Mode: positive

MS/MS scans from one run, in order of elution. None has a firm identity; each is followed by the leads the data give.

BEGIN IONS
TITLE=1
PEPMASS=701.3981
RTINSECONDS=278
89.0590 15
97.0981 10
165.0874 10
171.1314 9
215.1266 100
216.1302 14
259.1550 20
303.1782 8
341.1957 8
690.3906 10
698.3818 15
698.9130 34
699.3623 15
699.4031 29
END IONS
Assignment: By mass alone: 89.0590 C4H9O2+. No confident formula. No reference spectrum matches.

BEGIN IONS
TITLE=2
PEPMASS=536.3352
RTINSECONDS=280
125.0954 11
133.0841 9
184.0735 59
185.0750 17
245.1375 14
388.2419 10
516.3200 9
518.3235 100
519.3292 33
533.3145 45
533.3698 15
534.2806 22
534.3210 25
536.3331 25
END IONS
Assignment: Ion formula C26H51NO8P+; adduct and structure open. A better scan would help confirm this.

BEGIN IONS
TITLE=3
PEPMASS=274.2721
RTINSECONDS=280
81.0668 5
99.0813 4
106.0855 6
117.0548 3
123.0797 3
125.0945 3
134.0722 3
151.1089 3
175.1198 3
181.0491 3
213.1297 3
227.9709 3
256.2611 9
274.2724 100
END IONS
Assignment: Mass differences fit H2O to 256.2611. By mass alone: 106.0855 C4H12NO2+. No confident formula. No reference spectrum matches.

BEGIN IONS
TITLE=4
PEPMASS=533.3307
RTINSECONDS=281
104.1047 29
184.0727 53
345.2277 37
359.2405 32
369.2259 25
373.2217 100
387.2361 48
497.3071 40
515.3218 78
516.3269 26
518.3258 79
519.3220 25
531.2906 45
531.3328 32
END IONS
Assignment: Mass differences fit 2 H2O to 497.3071. No confident formula. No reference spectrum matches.

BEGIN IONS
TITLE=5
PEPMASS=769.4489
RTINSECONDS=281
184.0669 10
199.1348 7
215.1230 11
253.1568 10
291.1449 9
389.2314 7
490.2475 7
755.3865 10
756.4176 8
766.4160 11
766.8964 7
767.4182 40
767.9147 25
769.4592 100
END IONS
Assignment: No confident formula. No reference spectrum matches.

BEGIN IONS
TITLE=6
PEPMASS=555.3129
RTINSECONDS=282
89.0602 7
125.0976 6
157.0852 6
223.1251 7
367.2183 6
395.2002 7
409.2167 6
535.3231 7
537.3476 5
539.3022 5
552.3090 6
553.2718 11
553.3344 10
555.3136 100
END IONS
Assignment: Tentative composition C27H48NaO10+. Another ion of the same compound would help confirm this.

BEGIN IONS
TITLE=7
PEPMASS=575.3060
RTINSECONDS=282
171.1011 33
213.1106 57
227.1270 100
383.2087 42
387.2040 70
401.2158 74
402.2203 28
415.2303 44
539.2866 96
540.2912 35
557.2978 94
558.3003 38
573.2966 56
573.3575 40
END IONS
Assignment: Tentative composition C28H47O12+. A better scan would help confirm this.

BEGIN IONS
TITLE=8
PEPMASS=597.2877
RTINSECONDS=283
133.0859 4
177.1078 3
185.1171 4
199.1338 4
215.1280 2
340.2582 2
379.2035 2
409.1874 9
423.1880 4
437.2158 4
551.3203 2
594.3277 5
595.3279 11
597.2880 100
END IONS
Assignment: Tentative composition C28H46NaO12+. A better scan would help confirm this.

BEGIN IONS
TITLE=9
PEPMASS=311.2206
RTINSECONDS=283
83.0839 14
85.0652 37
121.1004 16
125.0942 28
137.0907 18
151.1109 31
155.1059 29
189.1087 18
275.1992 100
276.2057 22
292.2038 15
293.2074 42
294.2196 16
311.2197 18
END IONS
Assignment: Tentative composition C18H31O4+. A better scan would help confirm this. (p = 0.84).
Peak assignments: 311.2197: C18H31O4+ (precursor); 275.1992: C18H27O2+ loss of 2 H2O; 155.1059: C9H15O2+ loss of C9H16O2; 151.1109: C10H15O+ loss of C8H16O3; 121.1004: C9H13+ loss of C9H18O4; 85.0652: C5H9O+

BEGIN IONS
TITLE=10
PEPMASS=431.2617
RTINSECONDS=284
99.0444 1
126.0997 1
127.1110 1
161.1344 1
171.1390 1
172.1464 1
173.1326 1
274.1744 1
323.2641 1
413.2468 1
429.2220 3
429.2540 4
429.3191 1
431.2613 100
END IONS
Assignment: Tentative composition C20H40NaO8+. Another ion of the same compound would help confirm this.

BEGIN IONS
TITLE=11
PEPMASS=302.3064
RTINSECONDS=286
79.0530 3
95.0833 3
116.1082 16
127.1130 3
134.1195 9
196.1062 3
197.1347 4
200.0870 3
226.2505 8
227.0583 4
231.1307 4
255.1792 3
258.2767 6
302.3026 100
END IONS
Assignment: Ion formula C18H40NO2+; adduct and structure open. A better scan would help confirm this.

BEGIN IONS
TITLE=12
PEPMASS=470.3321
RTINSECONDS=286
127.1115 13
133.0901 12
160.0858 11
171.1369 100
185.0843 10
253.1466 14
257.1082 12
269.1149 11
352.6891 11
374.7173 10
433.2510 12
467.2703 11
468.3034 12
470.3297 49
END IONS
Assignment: Ion formula C22H48NO9+; adduct and structure open. A better scan would help confirm this.

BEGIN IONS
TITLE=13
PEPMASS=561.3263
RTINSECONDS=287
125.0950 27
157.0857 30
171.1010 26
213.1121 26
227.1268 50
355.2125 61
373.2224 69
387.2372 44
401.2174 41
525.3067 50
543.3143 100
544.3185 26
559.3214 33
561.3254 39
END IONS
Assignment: Tentative composition C28H49O11+.

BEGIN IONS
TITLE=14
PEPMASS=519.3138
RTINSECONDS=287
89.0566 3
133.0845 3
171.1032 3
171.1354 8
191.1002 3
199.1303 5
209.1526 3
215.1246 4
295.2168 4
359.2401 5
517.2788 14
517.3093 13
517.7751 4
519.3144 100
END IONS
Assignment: Tentative composition C24H48NaO10+. Another ion of the same compound would help confirm this.

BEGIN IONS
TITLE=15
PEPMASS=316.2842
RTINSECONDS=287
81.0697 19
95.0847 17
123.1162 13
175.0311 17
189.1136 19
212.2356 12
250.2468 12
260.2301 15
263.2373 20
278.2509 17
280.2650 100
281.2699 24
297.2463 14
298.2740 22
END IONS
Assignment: Tentative composition C18H38NO3+.

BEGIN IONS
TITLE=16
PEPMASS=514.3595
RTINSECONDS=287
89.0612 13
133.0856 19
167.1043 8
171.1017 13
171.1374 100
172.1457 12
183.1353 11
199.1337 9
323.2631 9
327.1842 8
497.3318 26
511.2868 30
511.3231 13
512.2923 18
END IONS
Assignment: Likely formula C24H48O10 ([M+NH4]+, ion C24H52NO10+). Likely class: Fatty Acyls. A better scan would help confirm this. (p = 0.85).
Peak assignments: 497.3318: C24H49O10+ loss of NH3; 171.1374: C10H19O2+; 171.1017: C9H15O3+; 133.0856: C6H13O3+
Candidates for C24H48O10 [M+NH4]+, with the chance of each: CCCCCCCC(=O)OCCOCCOCCOCCOCCOCCOCCOCCO 0.34; CCCCC(CC)C(=O)OCCOCCOCCOCCOCCOCCOCCOCCO 0.19; something else 0.47

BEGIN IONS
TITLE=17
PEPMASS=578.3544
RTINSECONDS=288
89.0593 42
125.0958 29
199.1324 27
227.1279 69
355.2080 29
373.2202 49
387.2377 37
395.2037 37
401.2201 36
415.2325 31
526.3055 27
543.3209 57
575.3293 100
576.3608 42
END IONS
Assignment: Ion formula C28H52NO11+; adduct and structure open. A better scan would help confirm this.

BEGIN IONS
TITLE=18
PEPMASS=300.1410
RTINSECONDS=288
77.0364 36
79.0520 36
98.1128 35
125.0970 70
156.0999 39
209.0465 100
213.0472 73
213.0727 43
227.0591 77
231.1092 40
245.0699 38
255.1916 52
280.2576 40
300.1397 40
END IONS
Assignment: No confident formula. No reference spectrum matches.

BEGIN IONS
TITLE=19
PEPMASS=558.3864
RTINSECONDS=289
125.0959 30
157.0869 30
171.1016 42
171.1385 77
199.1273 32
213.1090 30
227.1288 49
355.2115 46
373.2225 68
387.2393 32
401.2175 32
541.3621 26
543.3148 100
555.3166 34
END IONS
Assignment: Ion formula C26H56NO11+; adduct and structure open. A better scan would help confirm this. Some main peaks are unassigned, so the spectrum may be mixed.

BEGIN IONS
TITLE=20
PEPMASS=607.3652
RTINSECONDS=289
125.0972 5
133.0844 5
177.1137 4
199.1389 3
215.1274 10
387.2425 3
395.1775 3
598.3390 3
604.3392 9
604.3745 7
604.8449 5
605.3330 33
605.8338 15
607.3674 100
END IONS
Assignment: Tentative composition C28H56NaO12+. Another ion of the same compound would help confirm this.

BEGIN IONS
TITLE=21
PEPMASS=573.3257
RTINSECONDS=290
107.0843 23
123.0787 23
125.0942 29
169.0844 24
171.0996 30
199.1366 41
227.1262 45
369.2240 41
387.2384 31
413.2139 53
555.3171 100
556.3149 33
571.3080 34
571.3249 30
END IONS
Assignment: No confident formula. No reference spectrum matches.

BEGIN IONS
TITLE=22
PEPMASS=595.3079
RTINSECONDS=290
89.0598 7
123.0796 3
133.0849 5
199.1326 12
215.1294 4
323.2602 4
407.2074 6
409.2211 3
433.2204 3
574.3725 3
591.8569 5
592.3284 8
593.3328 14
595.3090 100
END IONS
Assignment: Tentative composition C29H48NaO11+. Another ion of the same compound would help confirm this.

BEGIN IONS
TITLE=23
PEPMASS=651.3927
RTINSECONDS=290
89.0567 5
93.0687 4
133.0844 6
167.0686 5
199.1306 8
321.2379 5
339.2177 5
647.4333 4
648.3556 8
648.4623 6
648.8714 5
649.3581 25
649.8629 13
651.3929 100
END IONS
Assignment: Tentative composition C36H59O8S+. A better scan would help confirm this.

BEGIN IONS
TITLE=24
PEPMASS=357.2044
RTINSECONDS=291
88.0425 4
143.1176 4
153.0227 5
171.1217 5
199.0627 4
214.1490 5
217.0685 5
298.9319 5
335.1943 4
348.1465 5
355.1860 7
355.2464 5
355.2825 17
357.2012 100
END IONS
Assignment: Tentative composition C20H30NaO4+. A better scan would help confirm this.

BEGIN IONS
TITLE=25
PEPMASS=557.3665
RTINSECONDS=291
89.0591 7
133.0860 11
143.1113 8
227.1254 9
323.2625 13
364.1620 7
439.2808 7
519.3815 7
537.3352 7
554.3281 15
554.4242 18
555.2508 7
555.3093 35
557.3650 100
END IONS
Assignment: By mass alone: 133.0860 C6H13O3+, 89.0591 C4H9O2+. No confident formula. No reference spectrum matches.

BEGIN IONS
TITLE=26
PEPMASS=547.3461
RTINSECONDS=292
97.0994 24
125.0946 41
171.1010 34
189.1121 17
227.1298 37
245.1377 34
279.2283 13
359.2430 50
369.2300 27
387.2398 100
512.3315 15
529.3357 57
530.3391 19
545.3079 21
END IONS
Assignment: Tentative composition C28H51O10+. A better scan would help confirm this.

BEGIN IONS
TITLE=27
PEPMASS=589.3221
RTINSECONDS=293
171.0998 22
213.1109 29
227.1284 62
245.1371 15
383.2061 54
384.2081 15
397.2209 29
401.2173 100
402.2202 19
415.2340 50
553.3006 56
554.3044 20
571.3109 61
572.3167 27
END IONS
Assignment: Ion formula C29H49O12+; adduct and structure open. Likely class: Glycerolipids. A better scan would help confirm this. (p = 0.96).
Peak assignments: 571.3109: C29H47O11+ loss of H2O; 553.3006: C29H45O10+ loss of 2 H2O; 397.2209: C21H33O7+ loss of C8H16O5; 383.2061: C20H31O7+; 245.1371: C12H21O5+; 213.1109: C11H17O4+; 171.0998: C9H15O3+

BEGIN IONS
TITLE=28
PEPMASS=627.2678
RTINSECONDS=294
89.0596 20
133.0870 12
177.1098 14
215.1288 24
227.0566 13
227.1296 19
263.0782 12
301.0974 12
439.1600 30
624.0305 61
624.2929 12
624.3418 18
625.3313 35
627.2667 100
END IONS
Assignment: By mass alone: 89.0596 C4H9O2+. No confident formula. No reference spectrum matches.

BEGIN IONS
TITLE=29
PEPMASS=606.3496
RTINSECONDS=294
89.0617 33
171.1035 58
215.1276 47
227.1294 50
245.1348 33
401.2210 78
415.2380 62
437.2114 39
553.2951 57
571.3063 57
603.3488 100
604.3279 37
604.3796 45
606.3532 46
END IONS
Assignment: Ion formula C29H52NO12+; adduct and structure open. A better scan would help confirm this.
